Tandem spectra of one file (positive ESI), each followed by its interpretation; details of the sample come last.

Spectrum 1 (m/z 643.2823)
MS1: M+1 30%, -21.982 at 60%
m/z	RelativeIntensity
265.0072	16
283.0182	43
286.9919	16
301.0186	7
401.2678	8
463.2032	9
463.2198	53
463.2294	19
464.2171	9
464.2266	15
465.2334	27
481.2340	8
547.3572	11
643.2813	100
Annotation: Precursor loses C6H10O5 to 481.2340. Observed at 15.7 min. Energy setting: 15.

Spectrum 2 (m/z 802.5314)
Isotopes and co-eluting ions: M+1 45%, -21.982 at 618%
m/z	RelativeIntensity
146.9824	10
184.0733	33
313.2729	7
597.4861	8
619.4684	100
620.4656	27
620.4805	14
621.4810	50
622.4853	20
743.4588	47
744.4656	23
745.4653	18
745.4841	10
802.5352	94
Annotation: Composition C44H78NNaO8P+; not identified further. Class: Glycerophospholipids. Observed at 15.8 min. Energy setting: 15.
Assigned peaks: m/z 802.5352 C44H78NNaO8P+ precursor; m/z 745.4653 C40H69NNaO8P+•; m/z 313.2729 C19H37O3+; m/z 146.9824 C2H5NaO4P+

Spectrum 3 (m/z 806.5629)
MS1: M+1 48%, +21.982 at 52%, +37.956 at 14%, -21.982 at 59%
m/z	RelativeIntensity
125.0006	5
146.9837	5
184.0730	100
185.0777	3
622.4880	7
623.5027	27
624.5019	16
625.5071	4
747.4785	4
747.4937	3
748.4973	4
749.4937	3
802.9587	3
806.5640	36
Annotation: Ion C46H81NO8P+, likely [M+H]+ of C46H80NO8P; structure open. Class: Glycerophospholipids. Observed at 15.8 min. Energy setting: 15.
Assigned peaks: m/z 806.5640 C46H81NO8P+ precursor; m/z 624.5019 C40H66NO4+; m/z 184.0730 C5H15NO4P+; m/z 146.9837 C4H4O4P+; m/z 125.0006 C2H6O4P+

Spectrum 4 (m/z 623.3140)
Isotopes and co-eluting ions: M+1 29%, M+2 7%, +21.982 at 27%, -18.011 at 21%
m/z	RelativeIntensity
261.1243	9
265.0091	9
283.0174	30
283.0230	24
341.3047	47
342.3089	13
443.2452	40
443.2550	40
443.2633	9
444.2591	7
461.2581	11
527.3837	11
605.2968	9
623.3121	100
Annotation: Precursor loses C6H12O6 to 443.2550. Observed at 15.8 min. Energy setting: 15.

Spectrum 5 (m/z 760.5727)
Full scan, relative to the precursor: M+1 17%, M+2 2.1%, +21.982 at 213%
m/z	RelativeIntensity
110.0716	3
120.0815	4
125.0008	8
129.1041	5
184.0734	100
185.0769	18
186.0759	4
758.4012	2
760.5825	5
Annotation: Likely the lipid PC 34:2 (C42H80NO8P, [M+H]+). What was isolated is the M+2 isotope of that ion. Observed at 15.8 min. Energy setting: 15.

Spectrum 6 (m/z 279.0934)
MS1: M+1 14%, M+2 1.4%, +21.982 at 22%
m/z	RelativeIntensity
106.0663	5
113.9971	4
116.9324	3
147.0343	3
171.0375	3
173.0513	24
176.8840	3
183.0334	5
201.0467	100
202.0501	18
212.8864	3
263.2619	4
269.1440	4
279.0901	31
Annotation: [M+H]+ of C18H15OP, probably Triphenylphosphine oxide, O=P(c1ccccc1)(c1ccccc1)c1ccccc1. Class: Benzene and substituted derivatives. A better scan would help confirm this. Observed at 16.5 min. Energy setting: 15.
Candidates for C18H15OP [M+H]+, with the chance of each: Triphenylphosphine oxide, O=P(c1ccccc1)(c1ccccc1)c1ccccc1 78%; not listed 22%
Assigned peaks: m/z 201.0467 C12H10OP+ loss of C6H6

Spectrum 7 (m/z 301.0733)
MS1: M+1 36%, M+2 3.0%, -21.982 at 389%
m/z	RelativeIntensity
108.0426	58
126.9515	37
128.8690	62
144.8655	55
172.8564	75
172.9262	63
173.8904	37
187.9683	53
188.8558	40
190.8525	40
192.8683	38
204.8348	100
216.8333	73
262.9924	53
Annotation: Composition C18H15NaOP+; not identified further. Another ion of the same compound would help confirm this. Some main peaks are unassigned, so the spectrum may be mixed. Observed at 16.7 min. Energy setting: 15.

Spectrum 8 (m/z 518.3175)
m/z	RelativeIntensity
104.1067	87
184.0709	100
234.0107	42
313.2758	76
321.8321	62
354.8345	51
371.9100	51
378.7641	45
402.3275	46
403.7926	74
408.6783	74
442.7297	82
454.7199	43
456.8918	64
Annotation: Tentative composition C24H50NNaO7P+. A better scan would help confirm this. Some main peaks are unassigned, so the spectrum may be mixed. The spectrum may be mixed. Observed at 16.7 min. Energy setting: 15.

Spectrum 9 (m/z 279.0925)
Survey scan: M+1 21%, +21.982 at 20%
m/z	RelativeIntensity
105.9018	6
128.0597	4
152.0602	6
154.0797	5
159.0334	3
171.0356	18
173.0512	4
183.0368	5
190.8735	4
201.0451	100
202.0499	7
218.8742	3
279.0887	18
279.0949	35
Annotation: Tentative composition C18H16OP+. A better scan would help confirm this. Observed at 16.8 min. Energy setting: 15.

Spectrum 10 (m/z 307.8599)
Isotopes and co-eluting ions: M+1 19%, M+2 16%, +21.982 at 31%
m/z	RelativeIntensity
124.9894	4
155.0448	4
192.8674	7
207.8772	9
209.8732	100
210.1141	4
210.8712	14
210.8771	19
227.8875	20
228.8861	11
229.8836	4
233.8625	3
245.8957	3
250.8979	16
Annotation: Likely inorganic or metal-containing ion. Observed at 16.8 min. Energy setting: 15.

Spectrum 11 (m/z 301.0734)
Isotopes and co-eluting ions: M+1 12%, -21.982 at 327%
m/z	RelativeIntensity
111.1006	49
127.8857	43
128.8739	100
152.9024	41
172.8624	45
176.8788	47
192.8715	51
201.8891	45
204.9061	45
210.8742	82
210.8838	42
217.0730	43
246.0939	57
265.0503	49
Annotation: Composition C18H15NaOP+; not identified further. Another ion of the same compound would help confirm this. Some main peaks are unassigned, so the spectrum may be mixed. Observed at 17.2 min. Energy setting: 15.

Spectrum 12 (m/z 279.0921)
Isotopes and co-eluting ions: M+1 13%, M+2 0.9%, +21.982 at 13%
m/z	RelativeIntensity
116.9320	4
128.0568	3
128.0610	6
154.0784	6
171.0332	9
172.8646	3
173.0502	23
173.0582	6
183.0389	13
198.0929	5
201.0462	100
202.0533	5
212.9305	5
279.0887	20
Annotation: [M+H]+ of C18H15OP; best candidate, uncertain: Triphenylphosphine oxide, O=P(c1ccccc1)(c1ccccc1)c1ccccc1. Class: Benzene and substituted derivatives. A better scan would help confirm this. Observed at 17.3 min. Energy setting: 15.
Candidates for C18H15OP [M+H]+, with the chance of each: Triphenylphosphine oxide, O=P(c1ccccc1)(c1ccccc1)c1ccccc1 54%; not listed 46%
Assigned peaks: m/z 201.0462 C12H10OP+ loss of C6H6

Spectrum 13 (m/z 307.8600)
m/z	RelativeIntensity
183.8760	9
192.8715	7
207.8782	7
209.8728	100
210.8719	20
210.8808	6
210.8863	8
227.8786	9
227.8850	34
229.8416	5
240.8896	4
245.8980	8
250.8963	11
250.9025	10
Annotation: Likely inorganic or metal-containing ion. The spectrum may be mixed. Observed at 17.3 min. Energy setting: 15.

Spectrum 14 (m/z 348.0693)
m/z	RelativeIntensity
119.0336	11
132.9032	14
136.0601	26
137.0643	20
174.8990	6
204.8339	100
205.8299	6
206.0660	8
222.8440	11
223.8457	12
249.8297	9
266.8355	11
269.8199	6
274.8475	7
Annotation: Tentative composition C10H15N5O7P+. The call may need more than this one scan. Some main peaks are unassigned, so the spectrum may be mixed. The spectrum may be mixed. Observed at 17.4 min. Energy setting: 15.

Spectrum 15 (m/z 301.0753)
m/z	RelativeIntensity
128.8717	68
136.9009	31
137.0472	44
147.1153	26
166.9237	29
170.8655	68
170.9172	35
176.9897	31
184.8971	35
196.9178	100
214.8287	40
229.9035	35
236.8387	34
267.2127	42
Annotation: Tentative composition C18H15NaOP+. Another ion of the same compound would help confirm this. Some main peaks are unassigned, so the spectrum may be mixed. The spectrum may be mixed. Observed at 17.5 min. Energy setting: 15.

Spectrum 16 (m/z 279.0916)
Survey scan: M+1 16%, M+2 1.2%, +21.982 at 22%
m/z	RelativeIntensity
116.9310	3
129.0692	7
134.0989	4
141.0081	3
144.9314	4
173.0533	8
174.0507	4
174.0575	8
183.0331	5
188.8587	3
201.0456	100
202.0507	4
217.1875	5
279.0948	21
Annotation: Composition C18H16OP+; not identified further. A better scan would help confirm this. Observed at 17.6 min. Energy setting: 15.

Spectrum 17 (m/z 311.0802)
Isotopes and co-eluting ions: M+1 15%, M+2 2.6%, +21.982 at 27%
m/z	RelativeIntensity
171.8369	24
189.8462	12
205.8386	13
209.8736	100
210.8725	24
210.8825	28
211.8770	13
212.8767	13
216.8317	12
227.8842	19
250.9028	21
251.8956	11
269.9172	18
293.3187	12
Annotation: Tentative composition C12H15N4O4S+. A better scan would help confirm this. Some main peaks are unassigned, so the spectrum may be mixed. Observed at 17.6 min. Energy setting: 15.

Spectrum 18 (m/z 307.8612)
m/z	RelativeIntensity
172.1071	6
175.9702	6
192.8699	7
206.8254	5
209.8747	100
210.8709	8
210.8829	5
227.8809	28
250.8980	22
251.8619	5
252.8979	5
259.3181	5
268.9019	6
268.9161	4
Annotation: Likely inorganic or metal-containing ion. Observed at 17.7 min. Energy setting: 15.

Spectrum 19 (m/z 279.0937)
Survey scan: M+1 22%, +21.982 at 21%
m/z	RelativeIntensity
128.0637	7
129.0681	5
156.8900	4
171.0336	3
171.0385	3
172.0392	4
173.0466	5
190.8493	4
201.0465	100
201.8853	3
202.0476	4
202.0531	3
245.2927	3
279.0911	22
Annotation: Tentatively Triphenylphosphine oxide, O=P(c1ccccc1)(c1ccccc1)c1ccccc1 or a related isomer (C18H15OP, [M+H]+). Class: Benzene and substituted derivatives. Observed at 18.0 min. Energy setting: 15.
Candidates for C18H15OP [M+H]+, with the chance of each: Triphenylphosphine oxide, O=P(c1ccccc1)(c1ccccc1)c1ccccc1 35%; not listed 65%
Assigned peaks: m/z 279.0911 C18H16OP+ precursor; m/z 201.0465 C12H10OP+ loss of C6H6

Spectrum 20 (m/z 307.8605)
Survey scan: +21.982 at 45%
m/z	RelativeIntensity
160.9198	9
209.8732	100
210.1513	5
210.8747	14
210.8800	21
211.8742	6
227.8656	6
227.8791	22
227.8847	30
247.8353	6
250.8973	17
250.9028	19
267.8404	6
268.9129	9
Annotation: Likely inorganic or metal-containing ion. A better scan would help confirm this. Observed at 18.0 min. Energy setting: 15.

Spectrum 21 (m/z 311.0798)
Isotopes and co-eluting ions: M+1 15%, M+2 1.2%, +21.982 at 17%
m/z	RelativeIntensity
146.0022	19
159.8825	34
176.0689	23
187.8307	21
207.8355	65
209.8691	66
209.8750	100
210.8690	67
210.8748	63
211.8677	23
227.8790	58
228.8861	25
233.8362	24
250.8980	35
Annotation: Tentative composition C12H15N4O4S+. A better scan would help confirm this. Some main peaks are unassigned, so the spectrum may be mixed. Observed at 18.1 min. Energy setting: 15.

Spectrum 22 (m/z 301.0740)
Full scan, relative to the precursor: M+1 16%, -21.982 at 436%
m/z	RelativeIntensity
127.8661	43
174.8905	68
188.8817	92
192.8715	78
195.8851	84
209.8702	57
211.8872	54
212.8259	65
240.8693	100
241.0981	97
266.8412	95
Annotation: Tentative composition C14H13N4O2S+. Some main peaks are unassigned, so the spectrum may be mixed. Observed at 18.1 min. Energy setting: 15.

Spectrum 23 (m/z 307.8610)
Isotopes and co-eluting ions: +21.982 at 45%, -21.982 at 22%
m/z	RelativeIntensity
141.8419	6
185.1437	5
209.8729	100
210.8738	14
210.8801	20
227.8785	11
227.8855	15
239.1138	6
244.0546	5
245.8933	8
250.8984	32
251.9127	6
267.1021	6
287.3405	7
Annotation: Likely inorganic or metal-containing ion. A better scan would help confirm this. Observed at 18.3 min. Energy setting: 15.

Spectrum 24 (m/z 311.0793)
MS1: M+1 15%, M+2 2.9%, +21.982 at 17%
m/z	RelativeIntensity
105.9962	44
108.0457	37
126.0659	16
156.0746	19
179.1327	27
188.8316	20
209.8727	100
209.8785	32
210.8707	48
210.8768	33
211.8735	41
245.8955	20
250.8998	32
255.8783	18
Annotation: Tentative composition C12H15N4O4S+. Some main peaks are unassigned, so the spectrum may be mixed. Observed at 18.7 min. Energy setting: 15.

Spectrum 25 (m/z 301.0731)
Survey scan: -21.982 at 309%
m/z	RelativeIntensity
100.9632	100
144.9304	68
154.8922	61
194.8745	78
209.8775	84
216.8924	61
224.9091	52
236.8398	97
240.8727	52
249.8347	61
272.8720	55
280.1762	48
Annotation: Tentative composition C18H15NaOP+. Another ion of the same compound would help confirm this. Some main peaks are unassigned, so the spectrum may be mixed. Observed at 18.7 min. Energy setting: 15.

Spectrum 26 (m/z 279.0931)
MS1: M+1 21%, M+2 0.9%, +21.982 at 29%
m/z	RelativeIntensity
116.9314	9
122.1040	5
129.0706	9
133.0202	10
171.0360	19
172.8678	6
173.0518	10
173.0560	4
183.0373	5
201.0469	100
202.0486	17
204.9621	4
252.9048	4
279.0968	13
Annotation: [M+H]+ of C18H15OP; best candidate, uncertain: Triphenylphosphine oxide, O=P(c1ccccc1)(c1ccccc1)c1ccccc1. Class: Benzene and substituted derivatives. A better scan would help confirm this. Observed at 18.9 min. Energy setting: 15.
Candidates for C18H15OP [M+H]+, with the chance of each: Triphenylphosphine oxide, O=P(c1ccccc1)(c1ccccc1)c1ccccc1 58%; 2-diphenylphosphanylphenol, Oc1ccccc1P(c1ccccc1)c1ccccc1 4%; not listed 38%
Assigned peaks: m/z 279.0968 C18H16OP+ precursor; m/z 201.0469 C12H10OP+ loss of C6H6

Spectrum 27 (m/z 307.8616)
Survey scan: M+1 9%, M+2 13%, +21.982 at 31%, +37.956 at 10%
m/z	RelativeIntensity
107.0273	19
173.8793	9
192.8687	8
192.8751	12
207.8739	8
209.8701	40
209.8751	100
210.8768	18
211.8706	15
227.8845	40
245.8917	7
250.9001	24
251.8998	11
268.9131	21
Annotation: Likely inorganic or metal-containing ion. A better scan would help confirm this. Observed at 18.9 min. Energy setting: 15.

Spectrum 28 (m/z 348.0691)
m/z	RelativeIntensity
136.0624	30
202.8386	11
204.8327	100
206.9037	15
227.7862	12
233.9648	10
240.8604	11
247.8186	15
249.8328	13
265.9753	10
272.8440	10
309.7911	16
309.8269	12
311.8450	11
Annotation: Tentative composition C10H15N5O7P+. A better scan would help confirm this. Some main peaks are unassigned, so the spectrum may be mixed. The spectrum may be mixed. Observed at 19.0 min. Energy setting: 15.

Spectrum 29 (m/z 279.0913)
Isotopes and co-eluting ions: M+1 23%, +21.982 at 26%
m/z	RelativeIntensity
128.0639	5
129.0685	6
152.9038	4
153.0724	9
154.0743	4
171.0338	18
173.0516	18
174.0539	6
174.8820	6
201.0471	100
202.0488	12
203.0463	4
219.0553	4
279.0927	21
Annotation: [M+H]+ of C18H15OP; best candidate, uncertain: Triphenylphosphine oxide, O=P(c1ccccc1)(c1ccccc1)c1ccccc1. Class: Benzene and substituted derivatives. A better scan would help confirm this. Observed at 19.2 min. Energy setting: 15.
Candidates for C18H15OP [M+H]+, with the chance of each: Triphenylphosphine oxide, O=P(c1ccccc1)(c1ccccc1)c1ccccc1 70%; not listed 30%
Assigned peaks: m/z 279.0927 C18H16OP+ precursor; m/z 201.0471 C12H10OP+ loss of C6H6

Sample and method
Acquired on: Waters SYNAPT G2-S
